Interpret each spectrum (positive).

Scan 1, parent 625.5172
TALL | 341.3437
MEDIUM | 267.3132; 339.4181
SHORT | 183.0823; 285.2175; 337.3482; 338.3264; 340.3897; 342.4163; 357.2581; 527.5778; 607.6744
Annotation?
Composition C41H69O4+; not identified further. A better scan would help confirm this. Retention 2346 s.

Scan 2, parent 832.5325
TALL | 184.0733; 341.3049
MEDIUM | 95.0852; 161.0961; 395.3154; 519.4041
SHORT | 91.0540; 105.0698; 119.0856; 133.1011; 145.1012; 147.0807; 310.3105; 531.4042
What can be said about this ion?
Low-mass fragments fit 145.1012 C11H13+, 133.1011 C10H13+, 119.0856 C9H11+, 105.0698 C8H9+, 95.0852 C7H11+, 91.0540 C7H7+. Formula: undetermined. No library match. Retention 2347 s.

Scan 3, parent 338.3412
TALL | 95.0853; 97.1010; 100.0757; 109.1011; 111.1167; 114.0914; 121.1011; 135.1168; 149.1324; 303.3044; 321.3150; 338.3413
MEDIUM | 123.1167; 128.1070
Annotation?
Likely formula C22H43NO ([M+H]+, ion C22H44NO+). Class: Fatty Acyls. (p = 0.95). Retention 2361 s.
Peak formulas, by exact mass: m/z 95.0853 C7H11+ | m/z 97.1010 C7H13+ | m/z 100.0757 C5H10NO+ | m/z 109.1011 C8H13+ | m/z 111.1167 C8H15+ | m/z 114.0914 C6H12NO+ | m/z 121.1011 C9H13+ | m/z 123.1167 C9H15+ | m/z 128.1070 C7H14NO+ | m/z 135.1168 C10H15+ | m/z 149.1324 C11H17+ (C11H27NO lost) | m/z 303.3044 C22H39+ (H2O + NH3 lost) | m/z 321.3150 C22H41O+ (NH3 lost) | m/z 338.3413 C22H44NO+ precursor

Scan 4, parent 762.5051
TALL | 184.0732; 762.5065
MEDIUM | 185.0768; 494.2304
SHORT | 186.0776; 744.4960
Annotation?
Tentative composition C43H73NO8P+. Class: Glycerophospholipids. (p = 0.58). Retention 2362 s.
Peak formulas, by exact mass: m/z 184.0732 C5H15NO4P+ | m/z 494.2304 C25H37NO7P+ | m/z 744.4960 C43H71NO7P+ (H2O lost) | m/z 762.5065 C43H73NO8P+ precursor

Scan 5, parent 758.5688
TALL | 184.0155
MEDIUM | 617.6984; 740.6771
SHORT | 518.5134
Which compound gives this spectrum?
Probably PC 34:2, C42H80NO8P, as [M+H]+. (p = 0.75). Retention 2366 s.
Peak formulas, by exact mass: m/z 184.0155 C7H7NO3P+

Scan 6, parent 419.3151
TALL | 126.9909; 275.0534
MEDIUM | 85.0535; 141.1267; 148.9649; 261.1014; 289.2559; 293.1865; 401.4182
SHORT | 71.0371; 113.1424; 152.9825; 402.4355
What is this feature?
Tentative composition C26H43O4+. Much of the strong signal is not assigned to this ion. Retention 2388 s.

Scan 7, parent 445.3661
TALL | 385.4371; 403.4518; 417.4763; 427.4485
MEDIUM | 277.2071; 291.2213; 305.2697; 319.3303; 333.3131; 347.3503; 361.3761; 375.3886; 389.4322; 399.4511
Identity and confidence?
Composition C29H49O3+; not identified further. A better scan would help confirm this. Much of the strong signal is not assigned to this ion. Retention 2395 s.

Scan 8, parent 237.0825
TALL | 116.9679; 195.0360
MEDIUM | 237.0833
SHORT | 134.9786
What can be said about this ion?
Likely calcium adduct ion: CaC8H21O3S+. (p = 0.93). Retention 2398 s.

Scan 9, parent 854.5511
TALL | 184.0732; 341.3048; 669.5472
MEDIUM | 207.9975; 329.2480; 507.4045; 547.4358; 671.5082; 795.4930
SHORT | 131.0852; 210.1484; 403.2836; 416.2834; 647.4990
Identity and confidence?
Likely formula C46H80NO11P ([M+H]+, ion C46H81NO11P+). Class: Glycerophospholipids. (p = 0.91). Retention 2405 s.
Peak formulas, by exact mass: m/z 131.0852 C10H11+ | m/z 184.0732 C5H15NO4P+ | m/z 210.1484 C12H20NO2+ | m/z 329.2480 C22H33O2+ | m/z 341.3048 C21H41O3+ | m/z 403.2836 C25H39O4+ | m/z 507.4045 C31H55O5+ | m/z 547.4358 C34H59O5+ | m/z 669.5472 C43H73O5+ (C3H8NO6P lost)

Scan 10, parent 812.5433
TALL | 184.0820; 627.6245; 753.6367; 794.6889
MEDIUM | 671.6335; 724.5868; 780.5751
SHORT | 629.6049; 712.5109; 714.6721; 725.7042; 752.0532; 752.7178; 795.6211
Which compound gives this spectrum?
Tentative composition C44H79NO10P+. Much of the strong signal is not assigned to this ion. Retention 2408 s.

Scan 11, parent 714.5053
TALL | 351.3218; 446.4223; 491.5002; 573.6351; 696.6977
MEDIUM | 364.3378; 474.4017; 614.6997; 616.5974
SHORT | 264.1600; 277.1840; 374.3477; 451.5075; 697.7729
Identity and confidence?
Composition C39H73NO8P+; not identified further. A better scan would help confirm this. Much of the strong signal is not assigned to this ion. Retention 2416 s.

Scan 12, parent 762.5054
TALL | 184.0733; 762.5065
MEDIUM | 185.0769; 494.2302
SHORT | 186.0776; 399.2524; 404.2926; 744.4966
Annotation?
Tentative composition C43H73NO8P+. Class: Glycerophospholipids. (p = 0.58). Retention 2420 s.
Peak formulas, by exact mass: m/z 184.0733 C5H15NO4P+ | m/z 494.2302 C25H37NO7P+ | m/z 744.4966 C43H71NO7P+ (H2O lost) | m/z 762.5065 C43H73NO8P+ precursor

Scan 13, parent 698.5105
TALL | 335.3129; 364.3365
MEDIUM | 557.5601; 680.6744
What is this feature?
Composition C39H73NO7P+; not identified further. A better scan would help confirm this. Retention 2432 s.

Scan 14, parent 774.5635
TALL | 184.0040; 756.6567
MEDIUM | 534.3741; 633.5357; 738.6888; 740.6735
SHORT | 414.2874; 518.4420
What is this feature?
Tentative composition C42H81NO9P+. Retention 2439 s.

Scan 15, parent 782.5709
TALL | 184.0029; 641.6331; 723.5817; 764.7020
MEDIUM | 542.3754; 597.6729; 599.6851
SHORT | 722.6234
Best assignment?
Tentative composition C44H81NO8P+. A better scan would help confirm this. Much of the strong signal is not assigned to this ion. Retention 2440 s.

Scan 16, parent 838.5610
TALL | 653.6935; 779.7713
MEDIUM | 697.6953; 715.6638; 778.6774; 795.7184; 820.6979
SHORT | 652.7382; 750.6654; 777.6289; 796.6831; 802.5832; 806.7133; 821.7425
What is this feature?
Tentative composition C46H81NO10P+. Another ion of the same compound would help confirm this. Much of the strong signal is not assigned to this ion. Retention 2448 s.

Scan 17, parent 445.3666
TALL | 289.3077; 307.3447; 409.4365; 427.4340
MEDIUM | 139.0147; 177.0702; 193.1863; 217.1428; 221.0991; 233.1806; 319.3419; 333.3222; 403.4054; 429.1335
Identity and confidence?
Tentative composition C29H49O3+. A better scan would help confirm this. Much of the strong signal is not assigned to this ion. Retention 2457 s.

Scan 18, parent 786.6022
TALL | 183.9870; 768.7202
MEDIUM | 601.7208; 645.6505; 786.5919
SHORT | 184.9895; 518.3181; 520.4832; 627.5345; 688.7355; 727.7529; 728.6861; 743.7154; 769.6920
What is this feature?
Tentative composition C44H85NO8P+. A better scan would help confirm this. Retention 2470 s.

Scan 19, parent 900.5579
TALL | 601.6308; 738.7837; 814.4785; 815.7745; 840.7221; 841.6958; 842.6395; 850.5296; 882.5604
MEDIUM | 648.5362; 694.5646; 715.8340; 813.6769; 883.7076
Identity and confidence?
Tentative composition C47H83NO13P+. Another ion of the same compound would help confirm this. Retention 2476 s.

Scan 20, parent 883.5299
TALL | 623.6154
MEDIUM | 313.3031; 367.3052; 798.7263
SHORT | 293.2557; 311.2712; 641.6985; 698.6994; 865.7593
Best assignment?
Probably PI 38:6, C47H79O13P, as [M+H]+. A better scan would help confirm this. (p = 0.87). Retention 2480 s.
Peak formulas, by exact mass: m/z 311.2712 C23H35+

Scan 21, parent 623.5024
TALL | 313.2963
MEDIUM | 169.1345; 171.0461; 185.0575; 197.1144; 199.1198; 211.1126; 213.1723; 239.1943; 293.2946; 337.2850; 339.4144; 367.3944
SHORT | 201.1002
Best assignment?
Composition C41H67O4+; not identified further. A better scan would help confirm this. Much of the strong signal is not assigned to this ion. Retention 2482 s.

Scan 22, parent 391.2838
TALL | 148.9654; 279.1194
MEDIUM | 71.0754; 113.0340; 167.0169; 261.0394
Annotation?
Tentative composition C24H39O4+. A better scan would help confirm this. Much of the strong signal is not assigned to this ion. Retention 2484 s.

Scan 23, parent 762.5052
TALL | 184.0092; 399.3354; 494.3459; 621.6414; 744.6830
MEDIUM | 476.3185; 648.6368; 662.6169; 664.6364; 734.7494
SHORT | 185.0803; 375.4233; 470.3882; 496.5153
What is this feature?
Tentative composition C43H73NO8P+. Much of the strong signal is not assigned to this ion. Retention 2488 s.

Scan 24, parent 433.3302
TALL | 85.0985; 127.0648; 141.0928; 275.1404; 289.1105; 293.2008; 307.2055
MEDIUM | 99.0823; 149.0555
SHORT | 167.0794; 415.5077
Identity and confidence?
Tentative composition C27H45O4+. A better scan would help confirm this. Much of the strong signal is not assigned to this ion. Retention 2491 s.

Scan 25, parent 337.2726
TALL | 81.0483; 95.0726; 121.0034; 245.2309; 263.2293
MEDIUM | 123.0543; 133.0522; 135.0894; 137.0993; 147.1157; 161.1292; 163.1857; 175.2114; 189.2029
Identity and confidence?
Tentative composition C21H37O3+. Much of the strong signal is not assigned to this ion. Retention 2495 s.

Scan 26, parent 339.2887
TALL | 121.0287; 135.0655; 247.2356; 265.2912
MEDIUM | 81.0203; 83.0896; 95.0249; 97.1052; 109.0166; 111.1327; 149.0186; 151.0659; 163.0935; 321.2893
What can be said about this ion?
Composition C21H39O3+; not identified further. A better scan would help confirm this. Much of the strong signal is not assigned to this ion. Retention 2496 s.

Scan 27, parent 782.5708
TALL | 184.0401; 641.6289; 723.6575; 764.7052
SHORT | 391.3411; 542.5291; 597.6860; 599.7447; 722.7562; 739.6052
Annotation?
Tentative composition C44H81NO8P+. A better scan would help confirm this. Much of the strong signal is not assigned to this ion. Retention 2503 s.

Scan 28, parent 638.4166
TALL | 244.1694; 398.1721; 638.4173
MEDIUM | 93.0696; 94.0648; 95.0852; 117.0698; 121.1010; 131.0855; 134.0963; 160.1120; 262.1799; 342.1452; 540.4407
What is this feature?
Mass differences fit H3PO4 to 540.4407. Low-mass fragments fit 160.1120 C11H14N+, 134.0963 C9H12N+, 131.0855 C10H11+, 121.1010 C9H13+, 117.0698 C9H9+, 95.0852 C7H11+, 94.0648 C6H8N+, 93.0696 C7H9+. Candidate ion formulas, none certain: C35H61NO7P+ (score 0.46, explains 100%). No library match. Retention 2504 s.

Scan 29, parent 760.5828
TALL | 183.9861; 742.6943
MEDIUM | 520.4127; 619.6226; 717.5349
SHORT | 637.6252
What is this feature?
Tentative composition C42H83NO8P+. A better scan would help confirm this. Retention 2521 s.

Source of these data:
Organism or sample type: Papio anubis
Instrument: LTQ Orbitrap Velos (Thermo Scientific)
Sample metadata: material: fetal cardiac tissue
Data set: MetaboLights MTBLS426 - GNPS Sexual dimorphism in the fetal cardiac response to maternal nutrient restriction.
Tags: Papio anubis
MassIVE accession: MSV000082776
